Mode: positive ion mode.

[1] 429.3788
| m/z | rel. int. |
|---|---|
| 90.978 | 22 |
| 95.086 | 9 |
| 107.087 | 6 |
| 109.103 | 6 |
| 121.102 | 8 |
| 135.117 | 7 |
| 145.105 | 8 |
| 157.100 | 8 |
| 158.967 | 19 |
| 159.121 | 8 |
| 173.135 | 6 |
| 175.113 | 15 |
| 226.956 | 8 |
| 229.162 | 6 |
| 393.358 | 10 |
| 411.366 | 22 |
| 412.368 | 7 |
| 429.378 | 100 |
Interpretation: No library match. No formula scored well. Precursor loses 2 H2O to 393.358. By mass alone: 135.117 C10H15+, 121.102 C9H13+, 95.086 C7H11+. Observed at 9.4 min.

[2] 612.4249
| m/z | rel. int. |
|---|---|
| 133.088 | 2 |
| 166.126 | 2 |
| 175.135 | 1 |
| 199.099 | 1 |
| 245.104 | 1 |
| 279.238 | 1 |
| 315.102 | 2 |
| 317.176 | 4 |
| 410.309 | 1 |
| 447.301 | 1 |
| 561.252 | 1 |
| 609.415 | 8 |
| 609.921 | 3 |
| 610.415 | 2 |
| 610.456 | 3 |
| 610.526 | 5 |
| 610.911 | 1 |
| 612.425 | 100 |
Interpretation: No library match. No formula scored well. Observed at 8.2 min.

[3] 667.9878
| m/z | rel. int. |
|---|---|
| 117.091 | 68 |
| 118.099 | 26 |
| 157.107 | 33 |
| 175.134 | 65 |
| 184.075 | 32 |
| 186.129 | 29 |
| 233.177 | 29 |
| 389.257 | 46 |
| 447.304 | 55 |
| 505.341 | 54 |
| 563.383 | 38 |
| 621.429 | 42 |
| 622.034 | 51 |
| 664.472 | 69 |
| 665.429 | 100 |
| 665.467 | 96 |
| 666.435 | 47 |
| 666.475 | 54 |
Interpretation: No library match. No formula scored well. By mass alone: 117.091 C6H13O2+. Observed at 8.7 min.

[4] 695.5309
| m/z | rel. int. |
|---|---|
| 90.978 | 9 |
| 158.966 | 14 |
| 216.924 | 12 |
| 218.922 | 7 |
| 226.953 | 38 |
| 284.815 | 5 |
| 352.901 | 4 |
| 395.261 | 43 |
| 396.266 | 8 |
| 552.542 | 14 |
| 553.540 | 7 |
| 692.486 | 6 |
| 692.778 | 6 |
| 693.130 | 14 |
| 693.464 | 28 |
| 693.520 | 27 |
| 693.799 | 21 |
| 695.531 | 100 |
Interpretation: Likely inorganic or metal-containing ion. Observed at 9.4 min.

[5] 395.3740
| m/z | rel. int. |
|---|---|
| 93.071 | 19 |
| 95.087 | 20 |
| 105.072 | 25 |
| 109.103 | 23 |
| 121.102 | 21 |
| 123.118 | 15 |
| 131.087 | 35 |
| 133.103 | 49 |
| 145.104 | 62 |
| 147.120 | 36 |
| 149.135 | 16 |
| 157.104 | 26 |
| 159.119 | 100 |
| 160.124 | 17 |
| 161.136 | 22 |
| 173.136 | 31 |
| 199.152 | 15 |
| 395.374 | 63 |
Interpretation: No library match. No formula scored well. Observed at 7.7 min.

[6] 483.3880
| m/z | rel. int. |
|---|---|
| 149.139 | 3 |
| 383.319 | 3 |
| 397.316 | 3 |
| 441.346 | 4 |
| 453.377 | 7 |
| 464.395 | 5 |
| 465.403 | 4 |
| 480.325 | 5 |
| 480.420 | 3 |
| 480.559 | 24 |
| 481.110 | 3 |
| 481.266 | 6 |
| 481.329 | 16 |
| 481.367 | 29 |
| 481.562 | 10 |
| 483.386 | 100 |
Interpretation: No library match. No formula scored well. Precursor loses CH2O to 453.377. By mass alone: 149.139 C5H17N4O+. Observed at 8.1 min.

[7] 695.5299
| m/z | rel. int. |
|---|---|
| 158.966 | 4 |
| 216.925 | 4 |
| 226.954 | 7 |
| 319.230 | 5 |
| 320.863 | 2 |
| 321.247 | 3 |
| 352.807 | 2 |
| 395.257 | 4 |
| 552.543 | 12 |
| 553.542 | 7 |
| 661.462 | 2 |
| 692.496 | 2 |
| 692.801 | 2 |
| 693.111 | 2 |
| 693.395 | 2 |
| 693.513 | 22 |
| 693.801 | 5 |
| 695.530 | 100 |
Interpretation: Likely inorganic or metal-containing ion. Observed at 9.5 min.

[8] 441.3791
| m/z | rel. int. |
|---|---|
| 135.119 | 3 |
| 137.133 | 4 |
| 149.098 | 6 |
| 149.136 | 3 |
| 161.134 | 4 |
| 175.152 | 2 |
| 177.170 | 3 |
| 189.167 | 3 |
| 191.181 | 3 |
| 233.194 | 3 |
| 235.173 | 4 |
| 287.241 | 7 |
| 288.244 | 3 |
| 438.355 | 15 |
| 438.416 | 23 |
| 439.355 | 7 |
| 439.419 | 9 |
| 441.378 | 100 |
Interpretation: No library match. No formula scored well. By mass alone: 137.133 C10H17+. Observed at 8.8 min.

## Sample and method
Organism or sample type: Mus musculus
MS platform: impact
Preparation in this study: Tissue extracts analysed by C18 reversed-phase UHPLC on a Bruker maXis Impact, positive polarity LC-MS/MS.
Treatment: Trichomonas colonization
Material: vagina
Method: C18 RP-UHPLC positive maXis Impact
